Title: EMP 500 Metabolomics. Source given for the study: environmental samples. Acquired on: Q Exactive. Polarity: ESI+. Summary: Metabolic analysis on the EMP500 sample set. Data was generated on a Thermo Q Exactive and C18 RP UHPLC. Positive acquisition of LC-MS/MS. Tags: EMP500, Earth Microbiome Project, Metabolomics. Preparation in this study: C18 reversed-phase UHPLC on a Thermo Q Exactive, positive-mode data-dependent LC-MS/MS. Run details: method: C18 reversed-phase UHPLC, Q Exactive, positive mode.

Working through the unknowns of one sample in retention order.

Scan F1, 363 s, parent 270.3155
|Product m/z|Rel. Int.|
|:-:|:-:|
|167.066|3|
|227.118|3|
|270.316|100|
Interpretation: Ion formula C18H40N+; adduct and structure open. A better scan would help confirm this.

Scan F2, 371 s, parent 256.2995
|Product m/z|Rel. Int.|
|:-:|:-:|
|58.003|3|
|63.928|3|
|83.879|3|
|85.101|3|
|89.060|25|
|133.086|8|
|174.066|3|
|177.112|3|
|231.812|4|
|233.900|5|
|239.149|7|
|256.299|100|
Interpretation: Tentative composition C17H38N+. The call may need more than this one scan.

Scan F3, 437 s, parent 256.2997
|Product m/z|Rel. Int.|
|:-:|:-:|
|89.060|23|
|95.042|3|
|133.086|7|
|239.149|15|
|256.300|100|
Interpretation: Tentative composition C17H38N+. The call may need more than this one scan.

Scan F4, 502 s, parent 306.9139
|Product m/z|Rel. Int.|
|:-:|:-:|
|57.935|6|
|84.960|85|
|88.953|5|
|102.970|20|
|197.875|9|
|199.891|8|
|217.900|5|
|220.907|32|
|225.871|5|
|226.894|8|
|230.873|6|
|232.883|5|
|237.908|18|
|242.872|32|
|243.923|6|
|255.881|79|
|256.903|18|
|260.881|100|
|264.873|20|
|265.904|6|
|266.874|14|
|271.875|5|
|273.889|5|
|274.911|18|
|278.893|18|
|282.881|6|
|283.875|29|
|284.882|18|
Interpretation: Likely inorganic or metal-containing ion. (p = 0.65)

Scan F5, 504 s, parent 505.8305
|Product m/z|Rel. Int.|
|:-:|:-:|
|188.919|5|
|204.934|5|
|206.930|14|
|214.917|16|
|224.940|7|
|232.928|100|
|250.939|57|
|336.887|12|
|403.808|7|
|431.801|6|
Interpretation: Likely inorganic or metal-containing ion. (p = 0.65)
